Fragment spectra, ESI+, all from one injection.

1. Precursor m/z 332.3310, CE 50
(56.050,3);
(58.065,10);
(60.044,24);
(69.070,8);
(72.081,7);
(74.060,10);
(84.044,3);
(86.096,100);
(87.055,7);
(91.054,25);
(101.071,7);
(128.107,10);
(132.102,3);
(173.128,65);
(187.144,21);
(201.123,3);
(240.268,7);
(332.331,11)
Likely Benzyl-dimethyl-tetradecylammonium, CCCCCCCCCCCCCC[N+](C)(C)Cc1ccccc1 or a close isomer (C23H42N, [M]+). Class: Benzene and substituted derivatives. The spectrum may be mixed. tR 4.5 min.
Annotated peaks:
- m/z 332.331 precursor
- m/z 240.268 C16H34N+ loss of C7H8
- m/z 91.054 C7H7+
- m/z 86.096 C5H12N+
- m/z 72.081 C4H10N+
- m/z 69.070 C5H9+
- m/z 58.065 C3H8N+
Chance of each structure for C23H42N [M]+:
- Benzyl-dimethyl-tetradecylammonium, CCCCCCCCCCCCCC[N+](C)(C)Cc1ccccc1 79%
- benzyl-dodecyl-diethylazanium, CCCCCCCCCCCC[N+](CC)(CC)Cc1ccccc1 7%
- none of these 14%

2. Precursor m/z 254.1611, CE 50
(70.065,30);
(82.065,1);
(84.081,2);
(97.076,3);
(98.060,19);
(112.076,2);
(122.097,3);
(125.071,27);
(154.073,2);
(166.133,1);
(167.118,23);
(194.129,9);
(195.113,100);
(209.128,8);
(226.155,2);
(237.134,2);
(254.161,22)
[M+H]+ of C11H19N5O2; a weak lead is Verpacamide A, NC(N)=NCCCC1NC(=O)C2CCCN2C1=O or something close to it. tR 4.5 min.
Annotated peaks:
- m/z 254.161 precursor
- m/z 195.113 C10H15N2O2+ loss of CH5N3
- m/z 194.129 C10H16N3O+ loss of CH4N2O
- m/z 167.118 C9H15N2O+ loss of C2H5N3O
- m/z 125.071 C6H9N2O+
- m/z 98.060 C5H8NO+
- m/z 70.065 C4H8N+
Chance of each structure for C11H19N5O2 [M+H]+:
- Verpacamide A, NC(N)=NCCCC1NC(=O)C2CCCN2C1=O 66%
- none of these 34%

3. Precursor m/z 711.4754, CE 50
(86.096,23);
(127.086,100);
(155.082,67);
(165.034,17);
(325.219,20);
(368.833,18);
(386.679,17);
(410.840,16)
Small ions: 127.086 C6H11N2O+, 86.096 C5H12N+. Often a marker: 86.096 (leucine or isoleucine immonium); isomers are possible. No confident formula. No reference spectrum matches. tR 4.5 min.

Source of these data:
Instrument: Thermo Orbitrap Exploris 240
Run type: pooled QC
Run details: material: Bacterial cells
Title: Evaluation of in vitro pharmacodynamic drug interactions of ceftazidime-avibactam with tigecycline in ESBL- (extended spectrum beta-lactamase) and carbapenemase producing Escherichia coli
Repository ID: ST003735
